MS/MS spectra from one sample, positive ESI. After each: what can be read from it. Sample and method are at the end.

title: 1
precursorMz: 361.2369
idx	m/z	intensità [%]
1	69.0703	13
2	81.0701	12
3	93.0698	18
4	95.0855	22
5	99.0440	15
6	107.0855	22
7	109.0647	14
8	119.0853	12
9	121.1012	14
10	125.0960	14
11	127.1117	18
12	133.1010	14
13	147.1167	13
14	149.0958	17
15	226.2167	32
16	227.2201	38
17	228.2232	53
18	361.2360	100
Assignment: Ion C22H33O4+, likely [M+H]+ of C22H32O4; structure open. Confidence 0.70. RT 313 s.
Peaks: 69.0703 C5H9+; 81.0701 C6H9+; 93.0698 C7H9+; 95.0855 C7H11+; 99.0440 C5H7O2+; 107.0855 C8H11+; 109.0647 C7H9O+; 119.0853 C9H11+; 125.0960 C8H13O+; 127.1117 C8H15O+; 133.1010 C10H13+; 147.1167 C11H15+; 149.0958 C10H13O+; 361.2360 C22H33O4+ precursor

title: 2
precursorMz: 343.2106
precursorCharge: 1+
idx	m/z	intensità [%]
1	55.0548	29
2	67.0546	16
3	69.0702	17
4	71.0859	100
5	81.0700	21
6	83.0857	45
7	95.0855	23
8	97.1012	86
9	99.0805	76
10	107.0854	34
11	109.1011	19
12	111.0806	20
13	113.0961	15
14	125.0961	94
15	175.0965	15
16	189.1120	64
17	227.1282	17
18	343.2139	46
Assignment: Tentative composition C18H31O6+. This ion alone may not settle the call. Confidence 0.82. RT 315 s.
Peaks: 55.0548 C4H7+; 67.0546 C5H7+; 69.0702 C5H9+; 71.0859 C5H11+; 81.0700 C6H9+; 83.0857 C6H11+; 95.0855 C7H11+; 97.1012 C7H13+; 99.0805 C6H11O+; 107.0854 C8H11+; 109.1011 C8H13+; 111.0806 C7H11O+; 113.0961 C7H13O+; 125.0961 C8H13O+; 175.0965 C8H15O4+; 189.1120 C9H17O4+; 227.1282 C12H19O4+; 343.2139 C18H31O6+ precursor

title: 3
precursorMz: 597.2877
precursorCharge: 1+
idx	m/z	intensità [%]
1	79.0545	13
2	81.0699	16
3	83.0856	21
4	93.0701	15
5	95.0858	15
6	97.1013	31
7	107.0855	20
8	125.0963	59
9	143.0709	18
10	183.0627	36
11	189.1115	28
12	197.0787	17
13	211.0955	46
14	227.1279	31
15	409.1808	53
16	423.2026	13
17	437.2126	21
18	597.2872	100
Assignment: Tentative composition C28H46NaO12+. RT 316 s.
Peaks: 79.0545 C6H7+; 81.0699 C6H9+; 83.0856 C6H11+; 93.0701 C7H9+; 95.0858 C7H11+; 97.1013 C7H13+; 107.0855 C8H11+; 125.0963 C8H13O+; 143.0709 C7H11O3+; 183.0627 C7H12NaO4+; 189.1115 C9H17O4+; 197.0787 C8H14NaO4+; 211.0955 C11H15O4+; 227.1279 C12H19O4+; 423.2026 C22H31O8+; 597.2872 C28H46NaO12+ precursor

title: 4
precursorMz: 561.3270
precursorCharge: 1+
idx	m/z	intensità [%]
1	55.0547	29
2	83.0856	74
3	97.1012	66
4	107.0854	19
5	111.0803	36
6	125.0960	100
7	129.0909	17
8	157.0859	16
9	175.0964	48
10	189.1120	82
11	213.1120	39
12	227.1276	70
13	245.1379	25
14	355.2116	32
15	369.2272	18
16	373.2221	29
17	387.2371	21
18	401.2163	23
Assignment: Tentative composition C28H49O11+. RT 318 s.
Peaks: 55.0547 C4H7+; 83.0856 C6H11+; 97.1012 C7H13+; 107.0854 C8H11+; 111.0803 C7H11O+; 125.0960 C8H13O+; 129.0909 C7H13O2+; 157.0859 C8H13O3+; 175.0964 C8H15O4+; 189.1120 C9H17O4+; 213.1120 C11H17O4+; 227.1276 C12H19O4+; 245.1379 C12H21O5+; 355.2116 C19H31O6+; 369.2272 C20H33O6+; 373.2221 C19H33O7+; 387.2371 C20H35O7+; 401.2163 C20H33O8+

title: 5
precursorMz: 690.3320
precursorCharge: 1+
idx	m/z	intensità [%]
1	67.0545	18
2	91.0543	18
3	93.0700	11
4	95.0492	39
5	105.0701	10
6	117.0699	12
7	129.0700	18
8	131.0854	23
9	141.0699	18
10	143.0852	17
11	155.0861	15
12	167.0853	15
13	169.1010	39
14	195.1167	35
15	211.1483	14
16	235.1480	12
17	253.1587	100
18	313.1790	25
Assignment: Ion C32H52NO15+, likely [M+NH4]+ of C32H48O15; structure open. Confidence 0.82. RT 316 s.
Peaks: 67.0545 C5H7+; 91.0543 C7H7+; 93.0700 C7H9+; 95.0492 C6H7O+; 105.0701 C8H9+; 117.0699 C9H9+; 129.0700 C10H9+; 131.0854 C10H11+; 141.0699 C11H9+; 143.0852 C11H11+; 155.0861 C12H11+; 167.0853 C13H11+; 169.1010 C13H13+; 195.1167 C15H15+; 211.1483 C16H19+; 235.1480 C18H19+; 253.1587 C18H21O+; 313.1790 C20H25O3+

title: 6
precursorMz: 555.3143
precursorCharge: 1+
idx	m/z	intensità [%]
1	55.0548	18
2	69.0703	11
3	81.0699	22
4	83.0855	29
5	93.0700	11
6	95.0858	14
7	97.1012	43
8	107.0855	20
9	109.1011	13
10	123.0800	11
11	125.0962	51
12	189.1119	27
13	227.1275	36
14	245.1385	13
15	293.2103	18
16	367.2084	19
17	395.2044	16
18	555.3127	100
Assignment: Tentative composition C27H48NaO10+. RT 313 s.
Peaks: 55.0548 C4H7+; 69.0703 C5H9+; 81.0699 C6H9+; 83.0855 C6H11+; 93.0700 C7H9+; 95.0858 C7H11+; 97.1012 C7H13+; 107.0855 C8H11+; 109.1011 C8H13+; 123.0800 C8H11O+; 125.0962 C8H13O+; 189.1119 C9H17O4+; 227.1275 C12H19O4+; 245.1385 C12H21O5+; 293.2103 C18H29O3+; 367.2084 C18H32NaO6+; 395.2044 C19H32NaO7+; 555.3127 C27H48NaO10+ precursor

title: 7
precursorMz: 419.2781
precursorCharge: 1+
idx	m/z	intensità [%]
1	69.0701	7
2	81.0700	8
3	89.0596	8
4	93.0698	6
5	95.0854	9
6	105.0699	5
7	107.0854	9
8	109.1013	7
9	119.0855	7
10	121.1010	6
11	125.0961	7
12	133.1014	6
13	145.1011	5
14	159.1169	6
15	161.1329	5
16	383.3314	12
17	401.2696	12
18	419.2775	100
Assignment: Tentative composition C23H40NaO5+. This scan alone may not settle the call. Confidence 0.76. RT 312 s.
Peaks: 69.0701 C5H9+; 81.0700 C6H9+; 93.0698 C7H9+; 95.0854 C7H11+; 105.0699 C8H9+; 107.0854 C8H11+; 109.1013 C8H13+; 119.0855 C9H11+; 125.0961 C8H13O+; 133.1014 C10H13+; 145.1011 C11H13+; 159.1169 C12H15+; 161.1329 C12H17+; 419.2775 C23H40NaO5+ precursor

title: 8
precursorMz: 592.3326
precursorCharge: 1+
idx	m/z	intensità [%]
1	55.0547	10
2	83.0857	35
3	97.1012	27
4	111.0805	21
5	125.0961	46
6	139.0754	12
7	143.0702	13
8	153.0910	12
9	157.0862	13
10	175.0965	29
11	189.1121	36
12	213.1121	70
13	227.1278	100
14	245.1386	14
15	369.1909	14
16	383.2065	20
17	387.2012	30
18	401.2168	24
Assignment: Tentative composition C28H50NO12+. RT 313 s.
Peaks: 55.0547 C4H7+; 83.0857 C6H11+; 97.1012 C7H13+; 111.0805 C7H11O+; 125.0961 C8H13O+; 139.0754 C8H11O2+; 143.0702 C7H11O3+; 153.0910 C9H13O2+; 157.0862 C8H13O3+; 175.0965 C8H15O4+; 189.1121 C9H17O4+; 213.1121 C11H17O4+; 227.1278 C12H19O4+; 245.1386 C12H21O5+; 369.1909 C19H29O7+; 383.2065 C20H31O7+; 387.2012 C19H31O8+; 401.2168 C20H33O8+

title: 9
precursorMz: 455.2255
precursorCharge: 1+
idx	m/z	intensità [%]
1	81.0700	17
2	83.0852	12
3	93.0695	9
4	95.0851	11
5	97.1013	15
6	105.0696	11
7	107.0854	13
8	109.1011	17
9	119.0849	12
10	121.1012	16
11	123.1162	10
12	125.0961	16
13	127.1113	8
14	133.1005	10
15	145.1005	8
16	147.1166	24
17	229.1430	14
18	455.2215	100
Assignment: Small ions: 147.1166 C11H15+, 145.1005 C11H13+, 133.1005 C10H13+, 125.0961 C8H13O+, 123.1162 C9H15+, 119.0849 C9H11+, 109.1011 C8H13+, 107.0854 C8H11+, 105.0696 C8H9+, 97.1013 C7H13+, 95.0851 C7H11+, 93.0695 C7H9+, 83.0852 C6H11+, 81.0700 C6H9+. Tentative formulas, best first: C21H36NaO9+ (score 0.10, explains 96%). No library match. RT 311 s.

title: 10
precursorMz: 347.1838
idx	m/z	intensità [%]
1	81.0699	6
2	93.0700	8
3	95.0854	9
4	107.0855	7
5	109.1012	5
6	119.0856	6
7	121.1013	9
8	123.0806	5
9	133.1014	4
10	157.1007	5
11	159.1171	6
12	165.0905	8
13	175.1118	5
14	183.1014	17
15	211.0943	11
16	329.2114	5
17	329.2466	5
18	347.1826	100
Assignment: Small ions: 159.1171 C12H15+, 157.1007 C12H13+, 133.1014 C10H13+, 123.0806 C8H11O+, 119.0856 C9H11+, 109.1012 C8H13+, 107.0855 C8H11+, 95.0854 C7H11+, 93.0700 C7H9+, 81.0699 C6H9+. No formula scored well. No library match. RT 312 s.

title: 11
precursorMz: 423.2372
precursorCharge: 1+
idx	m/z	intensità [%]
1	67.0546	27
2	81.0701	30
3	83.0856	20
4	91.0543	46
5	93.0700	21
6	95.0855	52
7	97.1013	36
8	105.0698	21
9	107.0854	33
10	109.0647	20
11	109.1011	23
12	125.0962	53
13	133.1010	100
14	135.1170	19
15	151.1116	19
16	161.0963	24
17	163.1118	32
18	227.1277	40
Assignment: Tentative formulas, best first: C23H35O7+ (score 0.83, explains 100%). If right, neutral C23H34O7, [M+H]+. Under C23H35O7+: assigned ions: 227.1277 C12H19O4+, 163.1118 C11H15O+, 161.0963 C11H13O+, 151.1116 C10H15O+, 135.1170 C10H15+, 133.1010 C10H13+, 125.0962 C8H13O+, 109.1011 C8H13+, 109.0647 C7H9O+, 107.0854 C8H11+, 105.0698 C8H9+, 97.1013 C7H13+, 95.0855 C7H11+, 93.0700 C7H9+, 91.0543 C7H7+, 83.0856 C6H11+, 81.0701 C6H9+, 67.0546 C5H7+. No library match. RT 312 s.

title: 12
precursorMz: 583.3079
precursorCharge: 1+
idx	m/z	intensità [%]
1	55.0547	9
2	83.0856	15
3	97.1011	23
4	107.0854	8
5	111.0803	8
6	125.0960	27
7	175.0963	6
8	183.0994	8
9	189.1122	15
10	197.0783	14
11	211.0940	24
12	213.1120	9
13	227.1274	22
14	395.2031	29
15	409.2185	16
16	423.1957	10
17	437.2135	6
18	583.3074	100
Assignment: Tentative composition C28H48NaO11+. Confidence 0.57. RT 318 s.
Peaks: 55.0547 C4H7+; 83.0856 C6H11+; 97.1011 C7H13+; 107.0854 C8H11+; 111.0803 C7H11O+; 125.0960 C8H13O+; 175.0963 C8H15O4+; 183.0994 C8H16NaO3+; 189.1122 C9H17O4+; 197.0783 C8H14NaO4+; 211.0940 C9H16NaO4+; 213.1120 C11H17O4+; 227.1274 C12H19O4+; 395.2031 C19H32NaO7+; 409.2185 C20H34NaO7+; 437.2135 C21H34NaO8+; 583.3074 C28H48NaO11+ precursor

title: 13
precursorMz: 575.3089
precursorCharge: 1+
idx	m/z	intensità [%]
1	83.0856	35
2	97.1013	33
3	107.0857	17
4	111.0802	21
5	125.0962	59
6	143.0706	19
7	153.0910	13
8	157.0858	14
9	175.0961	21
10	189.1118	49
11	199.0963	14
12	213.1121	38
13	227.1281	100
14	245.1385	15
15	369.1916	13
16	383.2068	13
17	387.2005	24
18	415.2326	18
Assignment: Tentative composition C28H47O12+. RT 314 s.
Peaks: 83.0856 C6H11+; 97.1013 C7H13+; 107.0857 C8H11+; 111.0802 C7H11O+; 125.0962 C8H13O+; 143.0706 C7H11O3+; 153.0910 C9H13O2+; 157.0858 C8H13O3+; 175.0961 C8H15O4+; 189.1118 C9H17O4+; 199.0963 C10H15O4+; 213.1121 C11H17O4+; 227.1281 C12H19O4+; 245.1385 C12H21O5+; 369.1916 C19H29O7+; 383.2068 C20H31O7+; 387.2005 C19H31O8+; 415.2326 C21H35O8+

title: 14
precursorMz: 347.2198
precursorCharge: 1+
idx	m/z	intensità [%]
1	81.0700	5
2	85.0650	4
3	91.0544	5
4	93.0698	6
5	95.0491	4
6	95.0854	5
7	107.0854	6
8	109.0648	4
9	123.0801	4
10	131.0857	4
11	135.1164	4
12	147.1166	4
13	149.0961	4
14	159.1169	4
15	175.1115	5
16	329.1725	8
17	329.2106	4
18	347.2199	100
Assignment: Tentative composition C21H31O4+. Confidence 0.80. RT 317 s.
Peaks: 81.0700 C6H9+; 85.0650 C5H9O+; 91.0544 C7H7+; 93.0698 C7H9+; 95.0491 C6H7O+; 95.0854 C7H11+; 107.0854 C8H11+; 109.0648 C7H9O+; 123.0801 C8H11O+; 131.0857 C10H11+; 135.1164 C10H15+; 147.1166 C11H15+; 149.0961 C10H13O+; 159.1169 C12H15+; 175.1115 C12H15O+; 329.2106 C21H29O3+; 347.2199 C21H31O4+ precursor

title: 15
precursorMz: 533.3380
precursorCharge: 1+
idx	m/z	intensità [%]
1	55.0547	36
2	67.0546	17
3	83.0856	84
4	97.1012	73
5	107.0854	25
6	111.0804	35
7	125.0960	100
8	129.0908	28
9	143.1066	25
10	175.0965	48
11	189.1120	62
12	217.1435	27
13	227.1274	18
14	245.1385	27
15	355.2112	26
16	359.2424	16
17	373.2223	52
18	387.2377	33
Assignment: Small ions: 143.1066 C8H15O2+, 129.0908 C7H13O2+, 125.0960 C8H13O+, 111.0804 C7H11O+, 107.0854 C8H11+, 97.1012 C7H13+, 83.0856 C6H11+, 67.0546 C5H7+, 55.0547 C4H7+. No formula scored well. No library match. RT 311 s.

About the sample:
Source given for the study: environmental samples
Instrument: Q Exactive
Study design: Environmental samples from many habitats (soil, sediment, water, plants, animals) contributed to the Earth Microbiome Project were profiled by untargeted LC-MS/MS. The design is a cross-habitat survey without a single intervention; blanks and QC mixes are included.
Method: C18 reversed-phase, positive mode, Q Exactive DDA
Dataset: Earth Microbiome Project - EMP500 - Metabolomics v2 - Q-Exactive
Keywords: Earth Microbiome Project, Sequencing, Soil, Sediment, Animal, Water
